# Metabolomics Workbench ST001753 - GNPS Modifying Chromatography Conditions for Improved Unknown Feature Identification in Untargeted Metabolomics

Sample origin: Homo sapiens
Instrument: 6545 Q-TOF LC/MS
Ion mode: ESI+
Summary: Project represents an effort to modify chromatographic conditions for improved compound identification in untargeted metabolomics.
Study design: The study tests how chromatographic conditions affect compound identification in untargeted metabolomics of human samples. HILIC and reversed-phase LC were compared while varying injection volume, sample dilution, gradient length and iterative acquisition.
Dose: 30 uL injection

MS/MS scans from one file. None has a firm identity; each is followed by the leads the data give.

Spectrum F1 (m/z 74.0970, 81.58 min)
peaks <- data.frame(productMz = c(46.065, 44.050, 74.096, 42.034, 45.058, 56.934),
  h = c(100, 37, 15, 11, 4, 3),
  assignment = c("C2H8N+ (loss of C2H4)", "C2H6N+ (loss of C2H6)", "precursor", NA, NA, NA))
Identity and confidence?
Ion formula C4H12N+; adduct and structure open. May be an in-source fragment. Confidence 0.98.

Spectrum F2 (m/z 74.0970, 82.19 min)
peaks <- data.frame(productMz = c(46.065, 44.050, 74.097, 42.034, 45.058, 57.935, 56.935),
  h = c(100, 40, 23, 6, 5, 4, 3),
  assignment = c("C2H8N+ (loss of C2H4)", "C2H6N+ (loss of C2H6)", "precursor", NA, NA, NA, NA))
Annotation?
Ion formula C4H12N+; adduct and structure open. May be an in-source fragment. Confidence 0.98.

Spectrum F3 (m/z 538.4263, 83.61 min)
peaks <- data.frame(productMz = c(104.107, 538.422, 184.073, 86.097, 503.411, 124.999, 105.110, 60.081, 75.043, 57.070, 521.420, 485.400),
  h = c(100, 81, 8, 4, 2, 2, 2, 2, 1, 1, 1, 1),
  assignment = c("C5H14NO+", "precursor", "C5H15NO4P+", "C5H12N+", NA, NA, NA, NA, NA, NA, NA, NA))
Best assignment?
C28H61NO6P+; most likely C28H60NO6P as [M+H]+. No structure assigned. Likely class: Glycerophospholipids. Confidence 0.87.

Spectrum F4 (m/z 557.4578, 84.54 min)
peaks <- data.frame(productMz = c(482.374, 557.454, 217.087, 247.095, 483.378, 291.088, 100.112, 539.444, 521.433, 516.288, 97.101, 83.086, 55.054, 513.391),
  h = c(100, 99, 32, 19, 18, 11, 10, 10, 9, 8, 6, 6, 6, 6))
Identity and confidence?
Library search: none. No confident formula. Fragments with one fitting formula: 100.112 C6H14N+, 97.101 C7H13+, 83.086 C6H11+, 55.054 C4H7+.

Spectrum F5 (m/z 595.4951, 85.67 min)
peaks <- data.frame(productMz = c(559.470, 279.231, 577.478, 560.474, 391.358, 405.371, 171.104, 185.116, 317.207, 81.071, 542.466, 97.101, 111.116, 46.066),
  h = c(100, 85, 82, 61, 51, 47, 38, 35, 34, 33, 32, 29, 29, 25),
  assignment = c("C36H63O4+ (loss of 2 H2O)", "C18H31O2+", NA, NA, "C26H47O2+", "C27H49O2+ (loss of C9H18O4)", NA, NA, NA, "C6H9+", NA, "C7H13+", "C8H15+", NA))
Annotation?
Tentative composition C36H67O6+. Confidence 0.79.

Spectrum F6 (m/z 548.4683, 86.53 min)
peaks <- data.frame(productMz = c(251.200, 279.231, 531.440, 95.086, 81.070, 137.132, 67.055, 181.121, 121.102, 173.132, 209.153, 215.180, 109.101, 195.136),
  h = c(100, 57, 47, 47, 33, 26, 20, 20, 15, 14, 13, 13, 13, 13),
  assignment = c("C16H27O2+", "C18H31O2+", "C34H59O4+ (loss of NH3)", "C7H11+", "C6H9+", "C10H17+", "C5H7+", "C11H17O2+", "C9H13+", "C13H17+", "C13H21O2+", "C16H23+", "C8H13+", NA))
Best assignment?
Tentative composition C34H62NO4+. This scan alone may not settle the call. Confidence 0.83.

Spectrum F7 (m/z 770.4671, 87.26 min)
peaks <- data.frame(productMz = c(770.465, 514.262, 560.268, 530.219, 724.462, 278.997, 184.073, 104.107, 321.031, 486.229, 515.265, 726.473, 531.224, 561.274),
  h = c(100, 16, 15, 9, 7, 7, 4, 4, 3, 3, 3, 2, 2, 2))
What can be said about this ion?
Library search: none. No confident formula. Neutral losses: CO2 to 726.473. Fragments with one fitting formula: 104.107 C5H14NO+.

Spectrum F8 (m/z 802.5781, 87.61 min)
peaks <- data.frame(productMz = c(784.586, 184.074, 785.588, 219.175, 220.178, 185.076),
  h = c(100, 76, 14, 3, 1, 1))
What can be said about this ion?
Tentative composition C47H81NO7P+. Much of the strong signal is not assigned to this ion.

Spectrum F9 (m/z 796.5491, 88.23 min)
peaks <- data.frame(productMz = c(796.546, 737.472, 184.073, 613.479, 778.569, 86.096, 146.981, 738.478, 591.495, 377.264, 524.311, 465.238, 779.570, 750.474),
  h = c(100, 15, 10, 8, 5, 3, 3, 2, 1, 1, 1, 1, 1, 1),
  assignment = c("precursor", "C39H71NaO9P+ (loss of C3H9N)", NA, NA, NA, "C5H12N+", "C2H5NaO4P+", "C39H72NaO9P+•", NA, "C21H38NaO4+", "C26H48NNaO6P+", "C23H39NaO6P+", NA, NA))
Which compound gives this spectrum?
Likely the lipid PC 34:2;O (C42H80NO9P, [M+Na]+). Another ion of the same compound would help confirm this. Confidence 0.76.

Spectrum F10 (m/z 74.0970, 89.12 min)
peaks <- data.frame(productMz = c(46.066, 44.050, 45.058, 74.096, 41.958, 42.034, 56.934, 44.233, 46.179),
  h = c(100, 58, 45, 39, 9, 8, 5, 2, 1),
  assignment = c("C2H8N+ (loss of C2H4)", "C2H6N+ (loss of C2H6)", NA, "precursor", NA, NA, NA, NA, NA))
Identity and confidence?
Ion formula C4H12N+; adduct and structure open. May be an in-source fragment. Confidence 0.98.

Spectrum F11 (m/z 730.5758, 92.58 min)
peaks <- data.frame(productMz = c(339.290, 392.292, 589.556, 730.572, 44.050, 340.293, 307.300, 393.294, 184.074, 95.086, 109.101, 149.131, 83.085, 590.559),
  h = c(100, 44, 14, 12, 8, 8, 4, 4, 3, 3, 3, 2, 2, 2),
  assignment = c("C21H39O3+", "C20H43NO4P+", "C39H73O3+ (loss of C2H8NO4P)", "precursor", "C2H6N+", NA, "C21H39O+", NA, NA, NA, NA, NA, NA, NA))
Identity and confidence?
Tentatively the lipid PE O-36:2 (C41H80NO7P, [M+H]+). Confidence 0.53.

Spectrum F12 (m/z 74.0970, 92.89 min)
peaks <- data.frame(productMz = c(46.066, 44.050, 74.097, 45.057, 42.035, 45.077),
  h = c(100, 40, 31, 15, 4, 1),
  assignment = c("C2H8N+ (loss of C2H4)", "C2H6N+ (loss of C2H6)", "precursor", NA, NA, NA))
Annotation?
Ion formula C4H12N+; adduct and structure open. May be an in-source fragment. Confidence 0.98.

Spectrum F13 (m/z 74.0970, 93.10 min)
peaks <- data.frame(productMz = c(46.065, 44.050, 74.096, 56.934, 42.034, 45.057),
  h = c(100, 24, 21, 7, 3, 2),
  assignment = c("C2H8N+ (loss of C2H4)", "C2H6N+ (loss of C2H6)", "precursor", NA, NA, NA))
What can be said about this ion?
Ion formula C4H12N+; adduct and structure open. May be an in-source fragment. Confidence 0.98.

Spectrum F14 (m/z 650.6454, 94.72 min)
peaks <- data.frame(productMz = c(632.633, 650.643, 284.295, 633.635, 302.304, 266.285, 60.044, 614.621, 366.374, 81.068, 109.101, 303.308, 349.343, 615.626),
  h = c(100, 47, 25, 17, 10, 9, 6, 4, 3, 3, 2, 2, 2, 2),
  assignment = c("C42H82NO2+ (loss of H2O)", "precursor", "C18H38NO+", NA, "C18H40NO2+", "C18H36N+", "C2H6NO+", NA, NA, NA, NA, NA, NA, NA))
Identity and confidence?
Tentatively the lipid Cer 42:1;O2 (C42H83NO3, [M+H]+). Confidence 0.66.

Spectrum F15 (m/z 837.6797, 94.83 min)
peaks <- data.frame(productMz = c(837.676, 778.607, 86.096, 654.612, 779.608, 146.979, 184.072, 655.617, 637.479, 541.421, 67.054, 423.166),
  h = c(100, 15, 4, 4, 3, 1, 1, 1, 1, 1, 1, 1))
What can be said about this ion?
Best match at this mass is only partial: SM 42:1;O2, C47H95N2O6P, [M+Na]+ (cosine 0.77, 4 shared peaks). No confident formula. Fragments with one fitting formula: 86.096 C5H12N+.

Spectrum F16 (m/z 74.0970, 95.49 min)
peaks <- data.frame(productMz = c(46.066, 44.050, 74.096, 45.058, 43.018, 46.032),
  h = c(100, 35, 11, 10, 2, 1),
  assignment = c("C2H8N+ (loss of C2H4)", "C2H6N+ (loss of C2H6)", "precursor", NA, NA, NA))
What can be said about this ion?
Ion formula C4H12N+; adduct and structure open. May be an in-source fragment. Confidence 0.98.

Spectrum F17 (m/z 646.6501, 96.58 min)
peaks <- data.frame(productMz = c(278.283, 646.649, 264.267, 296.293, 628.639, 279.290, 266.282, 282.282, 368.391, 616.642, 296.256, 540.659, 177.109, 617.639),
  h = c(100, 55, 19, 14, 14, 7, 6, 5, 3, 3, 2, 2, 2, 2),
  assignment = c("C19H36N+", "precursor", NA, NA, "C43H82NO+ (loss of H2O)", NA, NA, NA, NA, NA, NA, NA, NA, NA))
Which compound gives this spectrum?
Tentative composition C43H84NO2+. Another ion of the same compound would help confirm this. Confidence 0.60.

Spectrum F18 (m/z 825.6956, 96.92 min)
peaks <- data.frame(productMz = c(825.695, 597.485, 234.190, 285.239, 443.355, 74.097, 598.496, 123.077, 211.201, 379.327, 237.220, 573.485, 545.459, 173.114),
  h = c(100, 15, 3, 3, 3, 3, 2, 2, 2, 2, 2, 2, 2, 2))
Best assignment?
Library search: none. No confident formula.

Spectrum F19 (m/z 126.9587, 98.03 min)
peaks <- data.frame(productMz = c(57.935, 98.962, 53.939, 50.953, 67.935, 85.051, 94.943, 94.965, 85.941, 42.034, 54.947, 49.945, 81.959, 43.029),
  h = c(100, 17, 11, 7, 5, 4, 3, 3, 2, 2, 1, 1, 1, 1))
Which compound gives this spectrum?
Reads as inorganic or metal-containing ion. Confidence 0.80.

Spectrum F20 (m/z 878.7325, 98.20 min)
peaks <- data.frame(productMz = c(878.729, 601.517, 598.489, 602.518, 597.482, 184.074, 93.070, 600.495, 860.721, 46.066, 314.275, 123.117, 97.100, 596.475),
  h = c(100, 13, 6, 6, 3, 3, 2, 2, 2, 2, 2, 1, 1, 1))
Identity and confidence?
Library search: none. No confident formula. Neutral losses: H2O to 860.721. Fragments with one fitting formula: 123.117 C9H15+, 93.070 C7H9+, 46.066 C2H8N+.

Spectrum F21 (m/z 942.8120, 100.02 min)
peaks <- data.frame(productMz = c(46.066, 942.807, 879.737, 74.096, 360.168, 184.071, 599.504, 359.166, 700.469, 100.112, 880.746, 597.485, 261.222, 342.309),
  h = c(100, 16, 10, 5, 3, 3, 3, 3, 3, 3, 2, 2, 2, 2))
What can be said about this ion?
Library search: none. No confident formula. Fragments with one fitting formula: 74.096 C4H12N+, 46.066 C2H8N+.

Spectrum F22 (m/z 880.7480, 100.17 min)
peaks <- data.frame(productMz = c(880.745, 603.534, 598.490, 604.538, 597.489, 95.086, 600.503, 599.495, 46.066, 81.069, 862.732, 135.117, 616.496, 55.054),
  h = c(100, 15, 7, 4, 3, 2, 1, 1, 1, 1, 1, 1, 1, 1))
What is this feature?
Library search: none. No confident formula. Fragments with one fitting formula: 135.117 C10H15+, 95.086 C7H11+, 55.054 C4H7+, 46.066 C2H8N+.

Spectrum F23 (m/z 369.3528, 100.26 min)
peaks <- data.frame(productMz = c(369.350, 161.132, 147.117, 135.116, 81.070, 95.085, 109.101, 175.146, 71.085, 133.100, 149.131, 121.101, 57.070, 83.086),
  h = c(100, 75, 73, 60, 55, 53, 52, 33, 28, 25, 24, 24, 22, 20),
  assignment = c("precursor", "C12H17+", "C11H15+", "C10H15+", "C6H9+", "C7H11+", "C8H13+", NA, "C5H11+", "C10H13+", "C11H17+", "C9H13+", "C4H9+", "C6H11+"))
Which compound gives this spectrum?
Tentatively 5-beta-cholestan-3-beta,6-beta-diol, CC(C)CCCC(C)C1CCC2C3CC(O)C4CC(O)CCC4(C)C3CCC12C or a related isomer (C27H48O2, [M+H-2H2O]+). Likely class: Steroids and steroid derivatives. Confidence 0.67.
Chance of each structure: Cholesterol, CC(C)CCCC(C)C1CCC2C3CC=C4CC(O)CCC4(C)C3CCC12C as [M+H-H2O]+, p=30% | 5-beta-cholestan-3-beta,6-beta-diol, CC(C)CCCC(C)C1CCC2C3CC(O)C4CC(O)CCC4(C)C3CCC12C as [M+H-2H2O]+, p=5% | something else, p=65%

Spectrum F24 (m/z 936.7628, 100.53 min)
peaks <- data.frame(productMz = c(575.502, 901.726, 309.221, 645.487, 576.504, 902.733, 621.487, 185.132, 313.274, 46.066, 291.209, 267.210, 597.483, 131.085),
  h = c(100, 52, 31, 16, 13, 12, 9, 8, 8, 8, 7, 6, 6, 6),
  assignment = c(NA, NA, "C22H29O+", NA, NA, NA, "C39H66NaO4+", "C14H17+", "C19H37O3+", "C2H8N+", NA, "C20H27+", "C37H66NaO4+", "C10H11+"))
Which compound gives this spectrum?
Tentative composition C57H103NNaO7+. Another ion of the same compound would help confirm this. Confidence 0.85.

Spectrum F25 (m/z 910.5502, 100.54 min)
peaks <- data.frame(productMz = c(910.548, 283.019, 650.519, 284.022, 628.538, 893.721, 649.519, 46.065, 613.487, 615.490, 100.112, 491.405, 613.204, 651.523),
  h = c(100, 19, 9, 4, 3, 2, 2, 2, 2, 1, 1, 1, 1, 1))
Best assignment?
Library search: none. No confident formula. Fragments with one fitting formula: 100.112 C6H14N+, 46.065 C2H8N+.

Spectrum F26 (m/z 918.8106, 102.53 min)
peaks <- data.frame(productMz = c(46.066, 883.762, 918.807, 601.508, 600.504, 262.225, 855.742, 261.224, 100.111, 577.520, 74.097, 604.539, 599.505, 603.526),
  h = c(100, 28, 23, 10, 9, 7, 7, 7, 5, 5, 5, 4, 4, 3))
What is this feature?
Tentative composition C57H106NO7+. What was isolated is the M+2 isotope of that ion. Confidence 0.68.

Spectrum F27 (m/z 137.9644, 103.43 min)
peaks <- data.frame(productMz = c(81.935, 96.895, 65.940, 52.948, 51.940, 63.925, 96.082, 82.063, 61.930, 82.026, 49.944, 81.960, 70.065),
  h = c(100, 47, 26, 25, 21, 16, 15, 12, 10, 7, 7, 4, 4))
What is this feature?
Reads as inorganic or metal-containing ion. Confidence 0.80.

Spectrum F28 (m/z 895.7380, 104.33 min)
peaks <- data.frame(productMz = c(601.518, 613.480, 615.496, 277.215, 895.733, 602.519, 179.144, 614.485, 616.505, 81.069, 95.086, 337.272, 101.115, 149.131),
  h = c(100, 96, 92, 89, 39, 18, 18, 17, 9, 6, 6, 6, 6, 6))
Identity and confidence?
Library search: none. No confident formula. Fragments with one fitting formula: 95.086 C7H11+, 81.069 C6H9+.

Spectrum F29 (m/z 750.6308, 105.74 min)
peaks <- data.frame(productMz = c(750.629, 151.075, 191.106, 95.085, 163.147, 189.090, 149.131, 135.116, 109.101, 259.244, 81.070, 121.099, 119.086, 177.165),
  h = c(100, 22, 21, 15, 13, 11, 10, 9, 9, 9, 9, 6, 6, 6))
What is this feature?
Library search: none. No confident formula. Fragments with one fitting formula: 163.147 C12H19+, 135.116 C10H15+, 119.086 C9H11+, 109.101 C8H13+, 95.085 C7H11+, 81.070 C6H9+.
